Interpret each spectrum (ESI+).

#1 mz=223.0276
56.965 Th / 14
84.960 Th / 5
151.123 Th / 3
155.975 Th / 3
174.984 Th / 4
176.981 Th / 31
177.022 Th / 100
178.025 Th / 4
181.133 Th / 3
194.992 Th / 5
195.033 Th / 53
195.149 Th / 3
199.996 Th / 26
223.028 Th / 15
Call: Probably not a sample metabolite as such: calcium adduct ion, CaC9H11O4+. RT = 134 s

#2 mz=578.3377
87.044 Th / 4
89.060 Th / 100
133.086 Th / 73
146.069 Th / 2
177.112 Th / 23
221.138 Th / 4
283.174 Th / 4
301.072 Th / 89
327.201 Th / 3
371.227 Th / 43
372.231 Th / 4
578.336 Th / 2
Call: Ion C28H45N6O7+, likely [M+H]+ of C28H44N6O7; structure open. What was isolated is the M+1 isotope of that ion. RT = 134 s

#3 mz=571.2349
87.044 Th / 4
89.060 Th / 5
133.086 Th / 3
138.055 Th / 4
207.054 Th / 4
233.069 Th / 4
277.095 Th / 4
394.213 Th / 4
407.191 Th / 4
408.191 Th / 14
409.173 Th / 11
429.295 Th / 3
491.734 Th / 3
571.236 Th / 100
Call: Composition C22H44KO14+; not identified further. This ion alone may not settle the call. RT = 135 s

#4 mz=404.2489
73.029 Th / 4 <C3H5O2+>
73.065 Th / 3
87.044 Th / 100 <C4H7O2+>
89.060 Th / 20 <C4H9O2+>
95.049 Th / 3
113.060 Th / 11 <C6H9O2+>
117.091 Th / 3
131.070 Th / 14 <C6H11O3+>
133.086 Th / 12
157.086 Th / 3
175.096 Th / 8 <C8H15O4+>
351.202 Th / 3
362.872 Th / 3
363.043 Th / 3
Call: Best ion formula, uncertain: C16H38NO10+. This ion alone may not settle the call. RT = 135 s

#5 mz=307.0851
93.033 Th / 5 <C6H5O+>
107.085 Th / 26 <C8H11+>
120.044 Th / 8 <C7H6NO+>
123.079 Th / 14 <C6H9N3+•>
124.087 Th / 34 <C6H10N3+>
136.039 Th / 11 <C7H6NO2+>
138.055 Th / 6 <C7H8NO2+>
148.051 Th / 10 <C7H6N3O+>
149.096 Th / 18 <C10H13O+>
167.107 Th / 6
184.006 Th / 24 <C7H6NO3S+>
204.044 Th / 39 <C6H10N3O3S+>
241.108 Th / 15 <C13H13N4O+ (H2O2S lost)>
307.085 Th / 100 <C13H15N4O3S+ (precursor)>
Call: Likely Cc1cc(C)nc(NS(=O)(=O)c2ccc(NC=O)cc2)n1 (C13H14N4O3S, [M+H]+). Class: Benzene and substituted derivatives. RT = 135 s.
Chance of each structure for C13H14N4O3S [M+H]+: 0.70 Cc1cc(C)nc(NS(=O)(=O)c2ccc(NC=O)cc2)n1; 0.30 something else

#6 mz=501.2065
68.050 Th / 23
86.060 Th / 21
87.044 Th / 13 <C4H7O2+>
89.060 Th / 20 <C4H9O2+>
114.055 Th / 21
132.066 Th / 28
133.086 Th / 9
287.146 Th / 12 <C12H24NaO6+>
331.172 Th / 11 <C14H28NaO7+>
375.199 Th / 30 <C16H32NaO8+>
455.165 Th / 27 <C16H33NaO11P+ (C2H6O lost)>
483.196 Th / 70 <C18H37NaO11P+ (H2O lost)>
484.200 Th / 7
501.207 Th / 100 <C18H39NaO12P+ (precursor)>
Call: Ion C18H39NaO12P+, likely [M+Na]+ of C18H39O12P; structure open. This ion alone may not settle the call. RT = 135 s

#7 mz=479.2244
89.060 Th / 38 <C4H9O2+>
98.984 Th / 3
109.005 Th / 100 <C2H6O3P+>
133.086 Th / 16
135.020 Th / 6 <C4H8O3P+>
153.031 Th / 58 <C4H10O4P+>
177.112 Th / 3
197.057 Th / 10 <C6H14O5P+>
215.068 Th / 3
241.083 Th / 10 <C8H18O6P+>
259.094 Th / 4 <C8H20O7P+>
285.109 Th / 7 <C10H22O7P+>
329.136 Th / 5 <C12H26O8P+>
479.225 Th / 23 <C18H40O12P+ (precursor)>
Call: Ion C18H40O12P+, likely [M+H]+ of C18H39O12P; structure open. Class: Organic phosphonic acids and derivatives. RT = 135 s.
Chance of each structure for C18H39O12P [M+H]+: 0.16 O=P(O)(O)CCOCCOCCOCCOCCOCCOCCOCCOCCO (in silico); 0.10 tris[2-[2-(2-hydroxyethoxy)ethoxy]ethyl] phosphite, OCCOCCOCCOP(OCCOCCOCCO)OCCOCCOCCO; 0.74 something else

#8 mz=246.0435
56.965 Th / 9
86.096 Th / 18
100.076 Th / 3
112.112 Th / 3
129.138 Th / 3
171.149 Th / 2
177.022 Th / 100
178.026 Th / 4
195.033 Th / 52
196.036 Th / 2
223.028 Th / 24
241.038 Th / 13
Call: Probably not a sample metabolite as such: calcium adduct ion, CaC11H12NO3+. RT = 136 s

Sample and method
Organism or sample type: Homo sapiens
Acquired on: Q Exactive
Study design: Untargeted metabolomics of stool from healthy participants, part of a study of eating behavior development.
Material: stool
Clinical group: healthy
Method: C18 RP-UHPLC, Q Exactive, positive mode
Extract: ethanol-water (9:1)
Project: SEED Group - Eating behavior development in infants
Tags: Metabolomics
Repository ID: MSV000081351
